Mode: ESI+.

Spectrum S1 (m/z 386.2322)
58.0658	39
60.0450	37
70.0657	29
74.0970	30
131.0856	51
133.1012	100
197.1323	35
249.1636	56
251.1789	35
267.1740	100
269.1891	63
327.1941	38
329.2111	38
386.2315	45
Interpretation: Best ion formula, uncertain: C23H32NO4+. Estimated probability 0.79. tR 4.6 min.
Fragment ions: m/z 386.2315 C23H32NO4+ (precursor); m/z 329.2111 C21H29O3+ (loss of C2H3NO); m/z 267.1740 C19H23O+; m/z 251.1789 C19H23+; m/z 249.1636 C19H21+; m/z 197.1323 C15H17+; m/z 74.0970 C4H12N+; m/z 70.0657 C4H8N+; m/z 60.0450 C2H6NO+; m/z 58.0658 C3H8N+

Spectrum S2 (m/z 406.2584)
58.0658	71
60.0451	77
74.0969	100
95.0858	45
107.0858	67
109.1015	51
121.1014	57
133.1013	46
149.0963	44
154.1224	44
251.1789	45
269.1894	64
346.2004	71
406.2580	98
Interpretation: Best ion formula, uncertain: C23H36NO5+. Estimated probability 0.68. tR 4.6 min.
Fragment ions: m/z 406.2580 C23H36NO5+ (precursor); m/z 269.1894 C19H25O+; m/z 154.1224 C9H16NO+; m/z 149.0963 C10H13O+; m/z 109.1015 C8H13+; m/z 107.0858 C8H11+; m/z 95.0858 C7H11+; m/z 74.0969 C4H12N+; m/z 60.0451 C2H6NO+; m/z 58.0658 C3H8N+

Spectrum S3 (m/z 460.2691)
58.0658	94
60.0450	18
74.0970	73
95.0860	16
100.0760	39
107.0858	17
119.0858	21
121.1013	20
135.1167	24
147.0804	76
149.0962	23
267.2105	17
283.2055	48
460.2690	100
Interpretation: Best ion formula, uncertain: C26H38NO6+. Estimated probability 0.65. tR 4.6 min.
Fragment ions: m/z 460.2690 C26H38NO6+ (precursor); m/z 283.2055 C20H27O+; m/z 267.2105 C20H27+; m/z 149.0962 C10H13O+; m/z 147.0804 C10H11O+; m/z 119.0858 C9H11+; m/z 107.0858 C8H11+; m/z 100.0760 C5H10NO+; m/z 95.0860 C7H11+; m/z 74.0970 C4H12N+; m/z 60.0450 C2H6NO+; m/z 58.0658 C3H8N+

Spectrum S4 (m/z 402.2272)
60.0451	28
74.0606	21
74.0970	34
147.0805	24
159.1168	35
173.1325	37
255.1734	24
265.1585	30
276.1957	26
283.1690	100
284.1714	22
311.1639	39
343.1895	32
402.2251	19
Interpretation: Best ion formula, uncertain: C23H32NO5+. Estimated probability 0.65. tR 4.7 min.
Fragment ions: m/z 402.2251 C23H32NO5+ (precursor); m/z 311.1639 C20H23O3+ (loss of C3H9NO2); m/z 283.1690 C19H23O2+; m/z 276.1957 C17H26NO2+; m/z 265.1585 C19H21O+; m/z 147.0805 C10H11O+; m/z 74.0970 C4H12N+; m/z 74.0606 C3H8NO+; m/z 60.0451 C2H6NO+

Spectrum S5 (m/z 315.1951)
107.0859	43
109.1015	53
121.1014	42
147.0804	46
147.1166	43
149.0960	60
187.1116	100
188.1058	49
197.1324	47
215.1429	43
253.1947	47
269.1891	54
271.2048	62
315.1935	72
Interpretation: Precursor loses CO2 to 271.2048, CH2O2 to 269.1891. Small ions: 149.0960 C10H13O+, 109.1015 C8H13+, 107.0859 C8H11+. tR 4.7 min.

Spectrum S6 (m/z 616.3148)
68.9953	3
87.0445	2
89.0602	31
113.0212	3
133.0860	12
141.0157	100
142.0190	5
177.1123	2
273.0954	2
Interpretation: Small ions: 89.0602 C4H9O2+. Possible markers: 89.0602 (polyethylene glycol unit). tR 4.7 min.

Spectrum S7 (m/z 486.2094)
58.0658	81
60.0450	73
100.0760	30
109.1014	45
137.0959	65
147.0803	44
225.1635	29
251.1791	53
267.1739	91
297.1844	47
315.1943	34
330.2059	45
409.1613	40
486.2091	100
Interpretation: Small ions: 147.0803 C10H11O+, 137.0959 C9H13O+, 109.1014 C8H13+, 100.0760 C5H10NO+. tR 4.7 min.

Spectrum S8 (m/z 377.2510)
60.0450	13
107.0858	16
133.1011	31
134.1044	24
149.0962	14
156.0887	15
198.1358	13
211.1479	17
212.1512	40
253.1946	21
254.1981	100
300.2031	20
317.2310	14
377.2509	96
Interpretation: The ion is C22H34NO4+. What was isolated is the M+1 isotope of that ion. tR 4.7 min.

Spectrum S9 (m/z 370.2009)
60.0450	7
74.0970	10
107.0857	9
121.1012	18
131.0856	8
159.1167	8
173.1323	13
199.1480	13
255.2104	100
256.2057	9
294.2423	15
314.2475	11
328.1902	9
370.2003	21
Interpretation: The ion is C22H28NO4+. This scan alone may not settle the call. Estimated probability 0.91. tR 4.7 min.
Fragment ions: m/z 370.2003 C22H28NO4+ (precursor); m/z 328.1902 C20H26NO3+ (loss of C2H2O); m/z 256.2057 C18H26N+; m/z 255.2104 C19H27+; m/z 199.1480 C15H19+; m/z 107.0857 C8H11+; m/z 74.0970 C4H12N+; m/z 60.0450 C2H6NO+

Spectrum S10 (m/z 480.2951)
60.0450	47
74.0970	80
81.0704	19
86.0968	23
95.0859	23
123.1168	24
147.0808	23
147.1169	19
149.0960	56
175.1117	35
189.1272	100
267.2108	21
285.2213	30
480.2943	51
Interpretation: Best ion formula, uncertain: C26H42NO7+. Estimated probability 0.77. tR 4.7 min.
Fragment ions: m/z 480.2943 C26H42NO7+ (precursor); m/z 285.2213 C20H29O+; m/z 267.2108 C20H27+; m/z 189.1272 C13H17O+; m/z 175.1117 C12H15O+; m/z 149.0960 C10H13O+; m/z 147.0808 C10H11O+; m/z 95.0859 C7H11+; m/z 86.0968 C5H12N+; m/z 81.0704 C6H9+; m/z 74.0970 C4H12N+; m/z 60.0450 C2H6NO+

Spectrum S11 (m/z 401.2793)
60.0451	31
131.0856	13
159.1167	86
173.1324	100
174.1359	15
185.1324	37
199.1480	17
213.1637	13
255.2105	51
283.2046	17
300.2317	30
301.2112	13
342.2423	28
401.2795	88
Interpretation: Best ion formula, uncertain: C24H37N2O3+. Estimated probability 0.58. tR 4.8 min.
Fragment ions: m/z 401.2795 C24H37N2O3+ (precursor); m/z 342.2423 C22H32NO2+ (loss of C2H5NO); m/z 300.2317 C20H30NO+; m/z 255.2105 C19H27+; m/z 213.1637 C16H21+; m/z 199.1480 C15H19+; m/z 60.0451 C2H6NO+
Chance of each structure for C24H33NO3 [M+NH4]+: CC(C)c1ccc2c(c1)CCC1C(C)(CNC(=O)C=CC(=O)O)CCCC21C (20%); other (80%)

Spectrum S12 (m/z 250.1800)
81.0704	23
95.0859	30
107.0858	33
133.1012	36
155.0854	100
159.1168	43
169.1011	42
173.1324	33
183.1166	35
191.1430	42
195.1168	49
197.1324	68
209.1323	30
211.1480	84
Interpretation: Likely formula C15H20O2 ([M+NH4]+, ion C15H24NO2+). Estimated probability 0.81. tR 4.8 min.
Fragment ions: m/z 197.1324 C15H17+ (loss of 2 H2O + NH3); m/z 191.1430 C13H19O+ (loss of C2H5NO); m/z 183.1166 C14H15+ (loss of CH9NO2); m/z 169.1011 C13H13+ (loss of C2H11NO2); m/z 155.0854 C12H11+ (loss of C3H13NO2); m/z 107.0858 C8H11+; m/z 95.0859 C7H11+; m/z 81.0704 C6H9+

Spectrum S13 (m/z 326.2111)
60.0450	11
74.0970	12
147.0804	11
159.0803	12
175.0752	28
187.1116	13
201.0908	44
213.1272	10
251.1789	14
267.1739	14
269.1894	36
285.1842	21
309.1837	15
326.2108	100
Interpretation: Best ion formula, uncertain: C21H28NO2+. Estimated probability 0.67. tR 4.8 min.
Fragment ions: m/z 326.2108 C21H28NO2+ (precursor); m/z 285.1842 C19H25O2+ (loss of C2H3N); m/z 269.1894 C19H25O+ (loss of C2H3NO); m/z 267.1739 C19H23O+ (loss of C2H5NO); m/z 251.1789 C19H23+ (loss of C2H5NO2); m/z 213.1272 C15H17O+; m/z 201.0908 C13H13O2+; m/z 187.1116 C13H15O+; m/z 175.0752 C11H11O2+; m/z 159.0803 C11H11O+; m/z 147.0804 C10H11O+; m/z 74.0970 C4H12N+; m/z 60.0450 C2H6NO+

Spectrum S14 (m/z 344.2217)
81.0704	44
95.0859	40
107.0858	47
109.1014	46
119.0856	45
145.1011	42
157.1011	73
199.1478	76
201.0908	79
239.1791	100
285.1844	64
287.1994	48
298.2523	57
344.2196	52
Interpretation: Likely formula C21H29NO3 ([M+H]+, ion C21H30NO3+). Estimated probability 0.77. tR 4.8 min.
Fragment ions: m/z 344.2196 C21H30NO3+ (precursor); m/z 285.1844 C19H25O2+ (loss of C2H5NO); m/z 239.1791 C18H23+; m/z 201.0908 C13H13O2+; m/z 199.1478 C15H19+; m/z 119.0856 C9H11+; m/z 109.1014 C8H13+; m/z 107.0858 C8H11+; m/z 95.0859 C7H11+; m/z 81.0704 C6H9+

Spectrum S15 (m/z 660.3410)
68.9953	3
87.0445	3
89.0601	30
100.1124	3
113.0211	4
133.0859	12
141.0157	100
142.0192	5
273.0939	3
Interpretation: Small ions: 89.0601 C4H9O2+. Possible markers: 89.0601 (polyethylene glycol unit). Candidate ion formulas, none certain: C26H55NNaO16+ (score 0.32, explains 86%). tR 4.8 min.

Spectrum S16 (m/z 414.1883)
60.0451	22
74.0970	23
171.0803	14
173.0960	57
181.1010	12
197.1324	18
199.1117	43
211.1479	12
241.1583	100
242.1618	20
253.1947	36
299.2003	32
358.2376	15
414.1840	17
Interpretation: Small ions: 171.0803 C12H11O+, 74.0970 C4H12N+. tR 4.8 min.

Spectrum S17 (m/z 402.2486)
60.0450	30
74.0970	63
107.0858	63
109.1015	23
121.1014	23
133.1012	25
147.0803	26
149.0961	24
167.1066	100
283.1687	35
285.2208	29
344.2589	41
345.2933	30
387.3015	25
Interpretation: Best ion formula, uncertain: C20H36NO7+. This scan alone may not settle the call. Estimated probability 0.81. tR 4.9 min.
Fragment ions: m/z 283.1687 C19H23O2+; m/z 167.1066 C10H15O2+; m/z 149.0961 C10H13O+; m/z 147.0803 C10H11O+; m/z 109.1015 C8H13+; m/z 107.0858 C8H11+

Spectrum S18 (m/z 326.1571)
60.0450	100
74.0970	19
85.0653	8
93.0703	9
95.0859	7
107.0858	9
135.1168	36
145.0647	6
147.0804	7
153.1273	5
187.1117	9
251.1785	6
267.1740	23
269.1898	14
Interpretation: Small ions: 153.1273 C10H17O+, 145.0647 C10H9O+, 107.0858 C8H11+, 95.0859 C7H11+, 93.0703 C7H9+, 85.0653 C5H9O+. tR 4.9 min.

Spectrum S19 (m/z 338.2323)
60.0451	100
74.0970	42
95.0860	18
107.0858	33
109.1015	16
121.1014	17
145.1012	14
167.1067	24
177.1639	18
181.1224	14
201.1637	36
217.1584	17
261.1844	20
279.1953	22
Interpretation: Best ion formula, uncertain: C19H32NO4+. Estimated probability 0.89. tR 4.9 min.
Fragment ions: m/z 279.1953 C17H27O3+ (loss of C2H5NO); m/z 261.1844 C17H25O2+ (loss of C2H7NO2); m/z 217.1584 C15H21O+; m/z 201.1637 C15H21+; m/z 181.1224 C11H17O2+; m/z 177.1639 C13H21+; m/z 167.1067 C10H15O2+; m/z 109.1015 C8H13+; m/z 107.0858 C8H11+; m/z 95.0860 C7H11+

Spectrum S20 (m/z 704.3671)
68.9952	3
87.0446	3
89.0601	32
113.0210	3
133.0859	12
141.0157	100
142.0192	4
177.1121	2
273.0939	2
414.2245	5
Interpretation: Small ions: 89.0601 C4H9O2+. Possible markers: 89.0601 (polyethylene glycol unit). tR 4.9 min.

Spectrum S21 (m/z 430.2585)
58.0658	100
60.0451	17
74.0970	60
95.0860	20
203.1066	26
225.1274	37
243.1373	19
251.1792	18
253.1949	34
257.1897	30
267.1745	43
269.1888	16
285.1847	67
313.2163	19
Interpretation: Best ion formula, uncertain: C25H36NO5+. Estimated probability 0.81. tR 4.9 min.
Fragment ions: m/z 313.2163 C21H29O2+; m/z 285.1847 C19H25O2+; m/z 267.1745 C19H23O+; m/z 257.1897 C18H25O+; m/z 253.1949 C19H25+; m/z 251.1792 C19H23+; m/z 243.1373 C16H19O2+; m/z 225.1274 C16H17O+; m/z 203.1066 C13H15O2+; m/z 95.0860 C7H11+; m/z 74.0970 C4H12N+; m/z 60.0451 C2H6NO+; m/z 58.0658 C3H8N+

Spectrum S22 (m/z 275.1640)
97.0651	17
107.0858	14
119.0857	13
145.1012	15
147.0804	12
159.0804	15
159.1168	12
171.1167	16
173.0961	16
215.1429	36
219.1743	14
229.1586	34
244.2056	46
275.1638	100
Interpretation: Likely formula C17H22O3 ([M+H]+, ion C17H23O3+). Estimated probability 0.84. tR 4.9 min.
Fragment ions: m/z 275.1638 C17H23O3+ (precursor); m/z 229.1586 C16H21O+ (loss of CH2O2); m/z 219.1743 C15H23O+ (loss of C2O2); m/z 215.1429 C15H19O+ (loss of C2H4O2); m/z 173.0961 C12H13O+; m/z 159.0804 C11H11O+; m/z 147.0804 C10H11O+; m/z 119.0857 C9H11+; m/z 107.0858 C8H11+; m/z 97.0651 C6H9O+

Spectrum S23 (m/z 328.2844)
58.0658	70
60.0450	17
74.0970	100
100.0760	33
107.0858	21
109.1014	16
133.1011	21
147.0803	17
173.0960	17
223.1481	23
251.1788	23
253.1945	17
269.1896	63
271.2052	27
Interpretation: Best ion formula, uncertain: C19H38NO3+. Estimated probability 0.84. tR 5.0 min.
Fragment ions: m/z 147.0803 C10H11O+; m/z 109.1014 C8H13+; m/z 107.0858 C8H11+; m/z 100.0760 C5H10NO+; m/z 74.0970 C4H12N+; m/z 60.0450 C2H6NO+; m/z 58.0658 C3H8N+

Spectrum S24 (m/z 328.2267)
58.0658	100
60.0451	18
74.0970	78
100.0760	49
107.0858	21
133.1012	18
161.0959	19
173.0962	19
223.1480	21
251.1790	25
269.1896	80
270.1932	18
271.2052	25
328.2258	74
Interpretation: Best ion formula, uncertain: C21H30NO2+. Estimated probability 0.77. tR 5.0 min.
Fragment ions: m/z 328.2258 C21H30NO2+ (precursor); m/z 271.2052 C19H27O+ (loss of C2H3NO); m/z 269.1896 C19H25O+ (loss of C2H5NO); m/z 251.1790 C19H23+ (loss of C2H7NO2); m/z 223.1480 C17H19+; m/z 173.0962 C12H13O+; m/z 161.0959 C11H13O+; m/z 107.0858 C8H11+; m/z 100.0760 C5H10NO+; m/z 74.0970 C4H12N+; m/z 60.0451 C2H6NO+; m/z 58.0658 C3H8N+

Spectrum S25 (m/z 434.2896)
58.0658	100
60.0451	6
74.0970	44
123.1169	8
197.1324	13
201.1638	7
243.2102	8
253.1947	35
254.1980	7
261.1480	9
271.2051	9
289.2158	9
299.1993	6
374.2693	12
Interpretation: Likely formula C25H39NO5 ([M+H]+, ion C25H40NO5+). Estimated probability 0.85. tR 5.0 min.
Fragment ions: m/z 374.2693 C23H36NO3+ (loss of C2H4O2); m/z 289.2158 C19H29O2+; m/z 271.2051 C19H27O+; m/z 261.1480 C16H21O3+; m/z 253.1947 C19H25+; m/z 243.2102 C18H27+; m/z 201.1638 C15H21+; m/z 197.1324 C15H17+; m/z 74.0970 C4H12N+; m/z 60.0451 C2H6NO+; m/z 58.0658 C3H8N+

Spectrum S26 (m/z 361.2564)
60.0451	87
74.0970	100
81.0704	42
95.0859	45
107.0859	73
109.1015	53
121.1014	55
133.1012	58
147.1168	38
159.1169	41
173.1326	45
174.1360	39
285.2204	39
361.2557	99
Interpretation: The ion is C22H34NO3+. What was isolated is the M+1 isotope of that ion. Estimated probability 0.93. tR 5.0 min.

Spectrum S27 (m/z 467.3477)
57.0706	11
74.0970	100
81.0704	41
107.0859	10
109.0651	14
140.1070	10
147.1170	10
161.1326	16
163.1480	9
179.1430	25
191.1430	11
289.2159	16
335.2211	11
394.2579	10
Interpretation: Small ions: 163.1480 C12H19+, 140.1070 C8H14NO+, 109.0651 C7H9O+, 107.0859 C8H11+, 81.0704 C6H9+. tR 5.0 min.

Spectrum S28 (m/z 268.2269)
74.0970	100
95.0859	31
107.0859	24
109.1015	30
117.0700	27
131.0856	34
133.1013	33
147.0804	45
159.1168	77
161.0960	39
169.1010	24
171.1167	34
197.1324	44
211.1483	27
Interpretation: Best ion formula, uncertain: C16H30NO2+. Estimated probability 0.88. tR 5.0 min.
Fragment ions: m/z 147.0804 C10H11O+; m/z 117.0700 C9H9+; m/z 109.1015 C8H13+; m/z 107.0859 C8H11+; m/z 95.0859 C7H11+

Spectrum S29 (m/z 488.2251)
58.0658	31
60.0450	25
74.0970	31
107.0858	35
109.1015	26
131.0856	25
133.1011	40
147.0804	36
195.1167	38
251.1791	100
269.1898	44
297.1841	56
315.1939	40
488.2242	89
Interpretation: Small ions: 109.1015 C8H13+, 107.0858 C8H11+, 74.0970 C4H12N+. tR 5.1 min.

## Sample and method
Source given for the study: environmental samples
Instrument: Q Exactive HF
Study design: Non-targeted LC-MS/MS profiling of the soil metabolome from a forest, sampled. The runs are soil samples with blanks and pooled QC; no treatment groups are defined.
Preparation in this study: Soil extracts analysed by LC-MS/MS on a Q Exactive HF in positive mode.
Setting: forest
Material: forest soil
Method: positive mode LC-MS/MS, Q Exactive HF
Project: Tuebingen Forest Soil Meta-Metabolome
